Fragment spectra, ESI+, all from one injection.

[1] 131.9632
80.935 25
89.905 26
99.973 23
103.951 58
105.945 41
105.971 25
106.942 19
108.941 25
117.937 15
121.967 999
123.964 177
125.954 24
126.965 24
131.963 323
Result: Likely inorganic or metal-containing ion. A better scan would help confirm this. tR 14.7 min.

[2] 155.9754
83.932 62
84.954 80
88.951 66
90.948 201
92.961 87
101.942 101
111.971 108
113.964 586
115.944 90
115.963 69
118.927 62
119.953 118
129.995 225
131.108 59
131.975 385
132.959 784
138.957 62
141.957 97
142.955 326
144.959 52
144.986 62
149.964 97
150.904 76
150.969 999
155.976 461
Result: Likely inorganic or metal-containing ion. tR 14.9 min.

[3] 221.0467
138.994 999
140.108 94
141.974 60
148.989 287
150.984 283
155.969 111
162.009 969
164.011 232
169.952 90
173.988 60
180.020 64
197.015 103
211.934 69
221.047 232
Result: Candidate ion formulas, none certain: C11H10ClN2O+ (52% of fragment height). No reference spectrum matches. tR 14.6 min.

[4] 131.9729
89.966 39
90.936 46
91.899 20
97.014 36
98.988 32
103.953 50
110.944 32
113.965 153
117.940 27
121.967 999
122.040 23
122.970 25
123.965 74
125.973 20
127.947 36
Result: Likely inorganic or metal-containing ion. tR 14.8 min.

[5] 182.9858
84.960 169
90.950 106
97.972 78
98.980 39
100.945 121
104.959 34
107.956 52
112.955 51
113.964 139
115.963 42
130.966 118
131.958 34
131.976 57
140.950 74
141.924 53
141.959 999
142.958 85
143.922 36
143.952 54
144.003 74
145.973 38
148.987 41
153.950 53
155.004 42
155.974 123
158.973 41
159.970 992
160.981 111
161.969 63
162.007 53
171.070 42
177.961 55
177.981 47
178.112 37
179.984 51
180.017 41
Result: Likely inorganic or metal-containing ion. tR 14.8 min.

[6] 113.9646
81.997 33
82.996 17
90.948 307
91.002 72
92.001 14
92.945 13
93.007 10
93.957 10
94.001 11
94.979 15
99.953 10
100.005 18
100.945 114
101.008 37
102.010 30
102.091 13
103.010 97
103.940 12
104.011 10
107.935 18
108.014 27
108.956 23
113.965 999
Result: Probably not a sample metabolite as such: iron adduct ion, FeC2H4NO+. A better scan would help confirm this. tR 14.8 min.

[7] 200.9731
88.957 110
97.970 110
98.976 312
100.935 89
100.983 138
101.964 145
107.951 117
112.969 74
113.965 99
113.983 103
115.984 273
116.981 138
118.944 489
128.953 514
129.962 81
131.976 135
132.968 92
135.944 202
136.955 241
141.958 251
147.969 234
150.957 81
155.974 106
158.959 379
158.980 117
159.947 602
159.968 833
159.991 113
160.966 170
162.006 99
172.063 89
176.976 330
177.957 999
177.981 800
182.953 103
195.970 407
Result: Likely inorganic or metal-containing ion. tR 14.8 min.

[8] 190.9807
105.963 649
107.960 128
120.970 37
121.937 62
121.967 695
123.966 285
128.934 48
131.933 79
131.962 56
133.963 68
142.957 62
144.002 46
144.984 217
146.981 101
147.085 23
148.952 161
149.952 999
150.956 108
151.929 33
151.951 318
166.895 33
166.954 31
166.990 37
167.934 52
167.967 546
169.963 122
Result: Likely inorganic or metal-containing ion. tR 14.7 min.

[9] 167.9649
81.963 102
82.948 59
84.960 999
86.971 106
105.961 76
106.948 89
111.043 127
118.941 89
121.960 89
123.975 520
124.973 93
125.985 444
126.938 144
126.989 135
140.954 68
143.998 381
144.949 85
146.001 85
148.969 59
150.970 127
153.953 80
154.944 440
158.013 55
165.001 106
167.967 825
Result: Likely inorganic or metal-containing ion. A better scan would help confirm this. tR 14.7 min.

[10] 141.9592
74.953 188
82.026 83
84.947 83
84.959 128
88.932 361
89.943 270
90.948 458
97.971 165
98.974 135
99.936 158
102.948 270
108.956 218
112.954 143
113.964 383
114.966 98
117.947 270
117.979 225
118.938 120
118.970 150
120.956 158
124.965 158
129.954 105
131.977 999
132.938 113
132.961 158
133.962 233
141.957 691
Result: Likely inorganic or metal-containing ion. A better scan would help confirm this. tR 14.7 min.

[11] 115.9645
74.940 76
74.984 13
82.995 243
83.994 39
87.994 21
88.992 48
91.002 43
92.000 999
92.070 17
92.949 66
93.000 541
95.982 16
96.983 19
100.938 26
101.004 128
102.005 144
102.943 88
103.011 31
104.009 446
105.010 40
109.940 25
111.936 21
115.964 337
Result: Likely inorganic or metal-containing ion. A better scan would help confirm this. tR 14.7 min.

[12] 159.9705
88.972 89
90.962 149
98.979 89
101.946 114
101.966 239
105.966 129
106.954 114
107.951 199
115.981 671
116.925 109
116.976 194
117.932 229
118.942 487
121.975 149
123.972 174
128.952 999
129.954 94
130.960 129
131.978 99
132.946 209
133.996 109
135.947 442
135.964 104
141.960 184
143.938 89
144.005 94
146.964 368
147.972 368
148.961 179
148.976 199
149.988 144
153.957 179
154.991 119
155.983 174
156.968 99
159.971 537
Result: Likely inorganic or metal-containing ion. A better scan would help confirm this. tR 14.9 min.

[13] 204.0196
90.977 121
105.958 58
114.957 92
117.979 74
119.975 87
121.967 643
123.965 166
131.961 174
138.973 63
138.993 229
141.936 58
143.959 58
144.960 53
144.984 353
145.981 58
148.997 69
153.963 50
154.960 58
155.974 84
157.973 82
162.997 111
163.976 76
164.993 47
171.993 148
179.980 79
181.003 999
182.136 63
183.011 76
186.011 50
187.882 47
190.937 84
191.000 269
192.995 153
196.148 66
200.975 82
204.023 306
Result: Probably not a sample metabolite as such: iron adduct ion, FeC5H12N2O3+. A better scan would help confirm this. tR 14.6 min.

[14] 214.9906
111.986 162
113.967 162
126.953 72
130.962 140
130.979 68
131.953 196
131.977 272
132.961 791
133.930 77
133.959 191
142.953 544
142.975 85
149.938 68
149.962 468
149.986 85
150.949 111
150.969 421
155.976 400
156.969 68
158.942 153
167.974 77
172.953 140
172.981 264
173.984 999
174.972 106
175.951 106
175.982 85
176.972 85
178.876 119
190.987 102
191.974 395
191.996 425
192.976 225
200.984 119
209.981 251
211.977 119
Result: Likely inorganic or metal-containing ion. A better scan would help confirm this. tR 14.9 min.

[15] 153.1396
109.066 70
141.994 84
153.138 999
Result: Tentative composition C9H17N2+. A better scan would help confirm this. tR 14.6 min.

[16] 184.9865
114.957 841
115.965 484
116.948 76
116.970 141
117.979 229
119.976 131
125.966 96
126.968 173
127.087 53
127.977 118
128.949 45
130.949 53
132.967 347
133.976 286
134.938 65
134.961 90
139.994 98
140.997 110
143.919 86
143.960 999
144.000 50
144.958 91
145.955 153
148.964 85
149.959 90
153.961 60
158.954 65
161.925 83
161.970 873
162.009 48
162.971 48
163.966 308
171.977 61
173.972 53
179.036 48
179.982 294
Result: Likely inorganic or metal-containing ion. tR 14.7 min.

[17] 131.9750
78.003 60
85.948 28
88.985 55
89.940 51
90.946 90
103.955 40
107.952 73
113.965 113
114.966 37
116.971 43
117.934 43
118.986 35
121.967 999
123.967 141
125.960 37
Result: Probably not a sample metabolite as such: iron adduct ion, FeC2H6NO2+. tR 14.9 min.

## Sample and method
MS platform: maXis 4G
Study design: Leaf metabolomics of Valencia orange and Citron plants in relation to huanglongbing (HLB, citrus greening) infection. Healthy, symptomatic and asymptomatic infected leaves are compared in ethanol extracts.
Run type: blank
Data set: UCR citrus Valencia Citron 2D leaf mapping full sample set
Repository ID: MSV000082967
